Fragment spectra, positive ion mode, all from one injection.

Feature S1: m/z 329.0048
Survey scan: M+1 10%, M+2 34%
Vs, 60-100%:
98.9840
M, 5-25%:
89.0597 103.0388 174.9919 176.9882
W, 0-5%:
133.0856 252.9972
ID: Tentatively Tris(1-chloro-2-propyl)phosphate, CC(CCl)OP(=O)(OC(C)CCl)OC(C)CCl or a related isomer (C9H18Cl3O4P, [M+H]+). What was isolated is the M+2 isotope of that ion. Confidence 0.52. It comes off at 5.7 min. CE 30.

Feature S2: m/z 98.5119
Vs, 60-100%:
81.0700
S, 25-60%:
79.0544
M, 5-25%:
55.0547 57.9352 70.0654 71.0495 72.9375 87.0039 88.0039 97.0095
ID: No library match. Formula: undetermined. It comes off at 5.6 min. CE 30.

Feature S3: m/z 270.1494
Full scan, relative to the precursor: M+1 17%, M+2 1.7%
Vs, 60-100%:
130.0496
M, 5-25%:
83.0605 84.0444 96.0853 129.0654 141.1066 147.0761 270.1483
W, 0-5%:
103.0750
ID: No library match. Formula: undetermined. Neutral losses: C5H7NO3 to 141.1066. Low-mass fragments fit 84.0444 C4H6NO+, 83.0605 C4H7N2+. Often a marker: 84.0444 (glutamate or glutamine fragment); isomers are possible. It comes off at 5.6 min. CE 30.

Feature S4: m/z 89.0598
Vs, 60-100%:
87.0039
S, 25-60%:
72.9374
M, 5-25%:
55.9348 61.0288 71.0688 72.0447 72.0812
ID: Ion formula C4H9O2+; adduct and structure open. A better scan would help confirm this. Some main peaks are unassigned, so the spectrum may be mixed. The spectrum may be mixed. It comes off at 5.4 min. CE 30.

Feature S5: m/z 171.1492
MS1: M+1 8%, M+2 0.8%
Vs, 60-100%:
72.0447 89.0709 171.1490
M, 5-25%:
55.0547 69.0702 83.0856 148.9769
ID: Likely formula C9H18N2O ([M+H]+, ion C9H19N2O+). Confidence 0.90. It comes off at 5.6 min. CE 30.
Peaks: 171.1490: precursor | 89.0709: C3H9N2O+ (C6H10 lost) | 83.0856: C6H11+ (C3H8N2O lost) | 72.0447: C3H6NO+ (C6H13N lost) | 69.0702: C5H9+ (C4H10N2O lost) | 55.0547: C4H7+ (C5H12N2O lost)
Ranked candidates for C9H18N2O [M+H]+: 3-Cyclohexyl-1,1-dimethylurea, CN(C)C(=O)NC1CCCCC1: 28% | something else: 72%

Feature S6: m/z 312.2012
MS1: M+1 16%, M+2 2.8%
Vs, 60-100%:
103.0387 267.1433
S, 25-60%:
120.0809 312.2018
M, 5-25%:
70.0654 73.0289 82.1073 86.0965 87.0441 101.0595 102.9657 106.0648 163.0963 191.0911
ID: Ion formula C13H30NO7+; adduct and structure open. A better scan would help confirm this. Confidence 0.98. It comes off at 5.4 min. CE 30.
Peaks: 312.2018: precursor | 267.1433: C11H23O7+ (C2H7N lost) | 163.0963: C7H15O4+ (C6H15NO3 lost) | 103.0387: C4H7O3+ | 101.0595: C5H9O2+ | 87.0441: C4H7O2+ | 73.0289: C3H5O2+

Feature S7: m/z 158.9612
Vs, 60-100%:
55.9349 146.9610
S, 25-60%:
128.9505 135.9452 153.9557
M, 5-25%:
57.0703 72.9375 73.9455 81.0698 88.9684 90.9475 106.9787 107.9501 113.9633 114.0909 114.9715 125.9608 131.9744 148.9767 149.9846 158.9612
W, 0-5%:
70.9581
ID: Likely inorganic or metal-containing ion. Confidence 0.80. The spectrum may be mixed. It comes off at 5.4 min. CE 30.

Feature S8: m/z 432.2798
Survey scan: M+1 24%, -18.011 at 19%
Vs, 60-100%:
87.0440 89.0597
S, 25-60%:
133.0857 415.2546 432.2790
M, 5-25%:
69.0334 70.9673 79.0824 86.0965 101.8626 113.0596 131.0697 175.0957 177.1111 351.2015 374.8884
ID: [M+NH4]+ of C18H38O10, probably Nonaethylene glycol, OCCOCCOCCOCCOCCOCCOCCOCCOCCO. Likely class: Organooxygen compounds. Confidence 0.84. It comes off at 5.5 min. CE 30.
Peaks: 432.2790: precursor | 415.2546: C18H39O10+ (NH3 lost) | 351.2015: C16H31O8+ (C2H11NO2 lost) | 177.1111: C8H17O4+ from *CCOCCOCCOCCO | 175.0957: C8H15O4+ | 131.0697: C6H11O3+ | 113.0596: C6H9O2+ | 89.0597: C4H9O2+ from *CCOCCO | 87.0440: C4H7O2+ | 69.0334: C4H5O+
Ranked candidates for C18H38O10 [M+NH4]+: Nonaethylene glycol, OCCOCCOCCOCCOCCOCCOCCOCCOCCO: 84% | something else: 16%

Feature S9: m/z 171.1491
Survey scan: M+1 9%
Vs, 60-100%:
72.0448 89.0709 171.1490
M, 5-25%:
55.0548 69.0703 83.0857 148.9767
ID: Likely formula C9H18N2O ([M+H]+, ion C9H19N2O+). Confidence 0.90. It comes off at 5.8 min. CE 30.
Peaks: 171.1490: precursor | 89.0709: C3H9N2O+ (C6H10 lost) | 83.0857: C6H11+ (C3H8N2O lost) | 72.0448: C3H6NO+ (C6H13N lost) | 69.0703: C5H9+ (C4H10N2O lost) | 55.0548: C4H7+ (C5H12N2O lost)
Ranked candidates for C9H18N2O [M+H]+: 3-Cyclohexyl-1,1-dimethylurea, CN(C)C(=O)NC1CCCCC1: 28% | something else: 72%

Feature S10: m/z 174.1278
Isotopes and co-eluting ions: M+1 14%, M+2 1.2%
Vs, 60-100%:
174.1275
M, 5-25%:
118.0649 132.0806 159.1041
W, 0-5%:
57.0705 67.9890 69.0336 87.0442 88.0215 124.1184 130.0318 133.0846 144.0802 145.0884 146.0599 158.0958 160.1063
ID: [M+H]+ of C12H15N; best candidate, uncertain: 2,2,4-Trimethyl-1,2-dihydroquinoline, CC1=CC(C)(C)Nc2ccccc21. Likely class: Quinolines and derivatives. Confidence 0.64. It comes off at 5.4 min. CE 30.
Peaks: 174.1275: precursor | 159.1041: C11H13N+• | 158.0958: C11H12N+ (CH4 lost) | 145.0884: C10H11N+• | 144.0802: C10H10N+ (C2H6 lost) | 132.0806: C9H10N+ (C3H6 lost) | 118.0649: C8H8N+ (C4H8 lost) | 57.0705: C4H9+ (C8H7N lost)
Ranked candidates for C12H15N [M+H]+: 2,2,4-Trimethyl-1,2-dihydroquinoline, CC1=CC(C)(C)Nc2ccccc21: 64% | something else: 36%

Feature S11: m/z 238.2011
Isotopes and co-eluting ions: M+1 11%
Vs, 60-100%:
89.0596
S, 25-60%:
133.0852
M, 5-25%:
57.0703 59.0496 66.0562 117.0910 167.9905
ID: Best ion formula, uncertain: C11H28NO4+. Likely class: Organooxygen compounds. Confidence 0.66. It comes off at 5.7 min. CE 30.
Peaks: 117.0910: C6H13O2+ (C5H15NO2 lost) | 89.0596: C4H9O2+ (C7H19NO2 lost) | 59.0496: C3H7O+ (C8H21NO3 lost) | 57.0703: C4H9+ (C7H19NO4 lost)
Ranked candidates for C11H24O4 [M+NH4]+: 2-[2-(2-pentoxyethoxy)ethoxy]ethanol, CCCCCOCCOCCOCCO: 6% | 1-[2-[2-(2-methoxyethoxy)ethoxy]ethoxy]butane, CCCCOCCOCCOCCOC: 4% | something else: 90%

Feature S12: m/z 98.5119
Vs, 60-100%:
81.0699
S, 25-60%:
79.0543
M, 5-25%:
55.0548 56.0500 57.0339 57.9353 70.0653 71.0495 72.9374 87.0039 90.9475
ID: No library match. Formula: undetermined. It comes off at 5.4 min. CE 30.

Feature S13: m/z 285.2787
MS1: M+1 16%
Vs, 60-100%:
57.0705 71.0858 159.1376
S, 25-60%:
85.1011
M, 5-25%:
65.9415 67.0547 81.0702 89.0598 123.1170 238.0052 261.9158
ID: Likely formula C18H36O2 ([M+H]+, ion C18H37O2+). Likely class: Fatty Acyls. Confidence 0.70. It comes off at 5.8 min. CE 30.
Peaks: 159.1376: C9H19O2+ (C9H18 lost) | 123.1170: C9H15+ (C9H22O2 lost) | 85.1011: C6H13+ | 81.0702: C6H9+ | 71.0858: C5H11+ | 67.0547: C5H7+ | 57.0705: C4H9+
Ranked candidates for C18H36O2 [M+H]+: 7-Methyloctyl 7-methyloctanoate, CC(C)CCCCCCOC(=O)CCCCCC(C)C: 7% | nonyl 7-methyloctanoate, CCCCCCCCCOC(=O)CCCCCC(C)C: 4% | something else: 89%

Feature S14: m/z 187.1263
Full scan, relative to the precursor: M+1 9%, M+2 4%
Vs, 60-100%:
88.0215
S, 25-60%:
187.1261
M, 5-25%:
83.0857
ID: Tentatively 3-cyclohexyl-1,1-dimethylthiourea, CN(C)C(=S)NC1CCCCC1 or a related isomer (C9H18N2S, [M+H]+). Confidence 0.52. It comes off at 5.8 min. CE 30.
Peaks: 187.1261: precursor | 88.0215: C3H6NS+ (C6H13N lost) | 83.0857: C6H11+ (C3H8N2S lost)
Ranked candidates for C9H18N2S [M+H]+: 3-cyclohexyl-1,1-dimethylthiourea, CN(C)C(=S)NC1CCCCC1: 47% | something else: 53%

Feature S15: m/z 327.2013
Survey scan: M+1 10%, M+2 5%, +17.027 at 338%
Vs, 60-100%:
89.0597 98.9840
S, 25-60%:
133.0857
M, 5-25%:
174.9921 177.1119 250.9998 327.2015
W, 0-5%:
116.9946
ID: Ion formula C14H31O8+; adduct and structure open. It comes off at 5.6 min. CE 30.

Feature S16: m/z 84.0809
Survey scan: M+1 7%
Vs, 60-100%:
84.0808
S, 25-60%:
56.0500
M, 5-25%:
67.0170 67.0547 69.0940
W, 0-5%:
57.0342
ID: Likely formula C5H9N ([M+H]+, ion C5H10N+). Confidence 0.85. It comes off at 5.6 min. CE 30.
Peaks: 84.0808: precursor | 67.0547: C5H7+ (NH3 lost) | 56.0500: C3H6N+ (C2H4 lost)
Ranked candidates: Pentanenitrile, CCCCC#N as [M+H]+: 8% | Prolinol, OCC1CCCN1 as [M+H-H2O]+: 3% | something else: 89%

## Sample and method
Instrument: Thermo Scientific Q Exactive Plus
